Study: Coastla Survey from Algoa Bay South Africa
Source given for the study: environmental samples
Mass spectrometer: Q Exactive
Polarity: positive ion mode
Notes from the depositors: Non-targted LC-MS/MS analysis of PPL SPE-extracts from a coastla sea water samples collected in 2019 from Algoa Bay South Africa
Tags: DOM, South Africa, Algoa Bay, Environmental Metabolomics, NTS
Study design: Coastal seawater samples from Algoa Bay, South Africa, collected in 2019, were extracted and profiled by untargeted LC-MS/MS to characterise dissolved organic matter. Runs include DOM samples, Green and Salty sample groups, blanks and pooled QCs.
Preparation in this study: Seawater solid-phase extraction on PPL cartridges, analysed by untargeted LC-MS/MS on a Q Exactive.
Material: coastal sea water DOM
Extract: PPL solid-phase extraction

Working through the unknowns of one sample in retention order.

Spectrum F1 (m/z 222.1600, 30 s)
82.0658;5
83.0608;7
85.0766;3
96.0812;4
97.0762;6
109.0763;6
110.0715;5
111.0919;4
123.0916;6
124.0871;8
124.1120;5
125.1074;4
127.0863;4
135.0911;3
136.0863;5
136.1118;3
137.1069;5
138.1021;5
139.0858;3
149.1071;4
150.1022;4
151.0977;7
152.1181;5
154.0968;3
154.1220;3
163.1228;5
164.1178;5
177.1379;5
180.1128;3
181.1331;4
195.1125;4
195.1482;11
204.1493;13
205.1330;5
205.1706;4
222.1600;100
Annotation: Best ion formula, uncertain: C12H20N3O+.
Possible structures for C12H21N3O2 [M+H-H2O]+ (probability): CCCn1cnc(CC(CCCN)C(=O)O)c1 (0.20); not listed (0.80)
Peak formulas, by exact mass: 82.0658 C5H8N+; 83.0608 C4H7N2+; 85.0766 C4H9N2+; 96.0812 C6H10N+; 97.0762 C5H9N2+; 109.0763 C6H9N2+; 110.0715 C5H8N3+; 111.0919 C6H11N2+; 123.0916 C7H11N2+; 124.0871 C6H10N3+; 124.1120 C8H14N+; 125.1074 C7H13N2+; 127.0863 C6H11N2O+; 135.0911 C8H11N2+; 136.0863 C7H10N3+; 136.1118 C9H14N+; 137.1069 C8H13N2+; 138.1021 C7H12N3+; 149.1071 C9H13N2+; 150.1022 C8H12N3+; 152.1181 C8H14N3+; 154.0968 C7H12N3O+; 154.1220 C9H16NO+; 163.1228 C10H15N2+; 164.1178 C9H14N3+; 180.1128 C9H14N3O+; 181.1331 C10H17N2O+; 204.1493 C12H18N3+; 205.1330 C12H17N2O+; 222.1600 C12H20N3O+ (precursor)

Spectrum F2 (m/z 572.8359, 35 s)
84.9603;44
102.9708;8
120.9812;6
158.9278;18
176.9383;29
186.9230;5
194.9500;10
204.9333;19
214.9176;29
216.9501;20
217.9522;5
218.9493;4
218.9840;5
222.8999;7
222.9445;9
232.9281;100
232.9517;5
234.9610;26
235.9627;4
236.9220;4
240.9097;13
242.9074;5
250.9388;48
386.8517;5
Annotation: Reads as inorganic or metal-containing ion.

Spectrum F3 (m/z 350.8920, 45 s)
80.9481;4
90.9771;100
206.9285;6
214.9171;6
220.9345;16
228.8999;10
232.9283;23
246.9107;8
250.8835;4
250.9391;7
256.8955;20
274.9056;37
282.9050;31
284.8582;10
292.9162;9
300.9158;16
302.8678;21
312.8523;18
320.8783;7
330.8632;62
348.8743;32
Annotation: Reads as inorganic or metal-containing ion.

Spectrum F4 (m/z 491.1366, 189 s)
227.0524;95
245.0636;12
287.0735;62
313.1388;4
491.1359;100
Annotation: Tentatively CC(=O)OCC1OC(CO)(OC2OC(CO)C(O)C(OC(C)=O)C2O)C(O)C1OC(C)=O or a related isomer (C18H28O14, [M+Na]+).
Possible structures for C18H28O14 [M+Na]+ (probability): CC(=O)OCC1OC(OC2(CO)OC(COC(C)=O)C(OC(C)=O)C2O)C(O)C(O)C1O (0.06); CC(=O)OCC1OC(OC2(COC(C)=O)OC(CO)C(O)C2O)C(O)C(OC(C)=O)C1O (0.04); CC(=O)OCC1OC(CO)(OC2OC(CO)C(O)C(OC(C)=O)C2O)C(O)C1OC(C)=O (0.03); not listed (0.87)
Peak formulas, by exact mass: 227.0524 C8H12NaO6+; 245.0636 C8H14NaO7+; 287.0735 C10H16NaO8+; 491.1359 C18H28NaO14+ (precursor)

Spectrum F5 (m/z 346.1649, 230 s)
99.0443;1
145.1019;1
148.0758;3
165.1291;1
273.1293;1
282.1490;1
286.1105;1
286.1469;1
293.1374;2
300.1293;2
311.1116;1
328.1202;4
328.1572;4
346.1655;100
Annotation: Losses from the precursor: CH2O2 + H2O to 282.1490. Low-mass fragments fit 145.1019 C11H13+, 99.0443 C5H7O2+. No formula scored well. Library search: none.

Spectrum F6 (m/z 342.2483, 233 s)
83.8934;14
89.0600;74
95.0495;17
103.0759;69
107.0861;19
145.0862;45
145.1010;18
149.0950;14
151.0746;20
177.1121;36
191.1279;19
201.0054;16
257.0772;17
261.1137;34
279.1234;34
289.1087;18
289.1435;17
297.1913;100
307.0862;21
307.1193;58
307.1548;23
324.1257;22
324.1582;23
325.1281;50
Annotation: Losses from the precursor: C2H7N to 297.1913. Low-mass fragments fit 107.0861 C8H11+, 103.0759 C5H11O2+, 95.0495 C6H7O+, 89.0600 C4H9O2+. No formula scored well. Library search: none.

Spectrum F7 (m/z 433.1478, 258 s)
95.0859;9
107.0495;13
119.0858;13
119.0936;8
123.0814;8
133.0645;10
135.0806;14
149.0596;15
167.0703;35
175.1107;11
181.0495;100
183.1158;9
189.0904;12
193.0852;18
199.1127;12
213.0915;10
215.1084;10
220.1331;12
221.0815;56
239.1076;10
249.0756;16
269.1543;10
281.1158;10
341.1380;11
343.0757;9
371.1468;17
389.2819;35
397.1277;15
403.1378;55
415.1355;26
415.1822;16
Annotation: Losses from the precursor: CH2O to 403.1378, 2 H2O to 397.1277. Low-mass fragments fit 135.0806 C9H11O+, 119.0858 C9H11+, 107.0495 C7H7O+, 95.0859 C7H11+. Tentative formulas, best first: C16H26N4O8P+ 0.14. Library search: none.

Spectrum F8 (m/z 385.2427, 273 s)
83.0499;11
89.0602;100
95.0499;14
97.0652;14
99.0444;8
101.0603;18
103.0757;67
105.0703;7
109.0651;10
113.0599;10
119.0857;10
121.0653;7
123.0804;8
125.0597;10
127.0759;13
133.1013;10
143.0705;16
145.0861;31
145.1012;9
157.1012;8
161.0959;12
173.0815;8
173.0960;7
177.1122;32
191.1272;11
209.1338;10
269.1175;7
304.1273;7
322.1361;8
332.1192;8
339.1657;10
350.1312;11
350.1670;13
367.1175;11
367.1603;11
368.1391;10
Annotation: Best ion formula, uncertain: C17H37O9+.
Possible structures for C17H36O9 [M+H]+ (probability): COCCOCCOCCOCCOCCOCCOCCOCCO (0.38); OCCOCCCOCCOCCOCCOCCOCCOCCO (in silico) (0.03); not listed (0.59)
Peak formulas, by exact mass: 83.0499 C5H7O+; 89.0602 C4H9O2+; 95.0499 C6H7O+; 97.0652 C6H9O+; 99.0444 C5H7O2+; 101.0603 C5H9O2+; 103.0757 C5H11O2+; 105.0703 C8H9+; 109.0651 C7H9O+; 113.0599 C6H9O2+; 119.0857 C9H11+; 121.0653 C8H9O+; 123.0804 C8H11O+; 125.0597 C7H9O2+; 127.0759 C7H11O2+; 133.1013 C10H13+; 143.0705 C7H11O3+; 145.0861 C7H13O3+; 145.1012 C11H13+; 157.1012 C12H13+; 161.0959 C11H13O+; 173.0815 C8H13O4+; 173.0960 C12H13O+; 177.1122 C8H17O4+; 191.1272 C9H19O4+; 209.1338 C16H17+
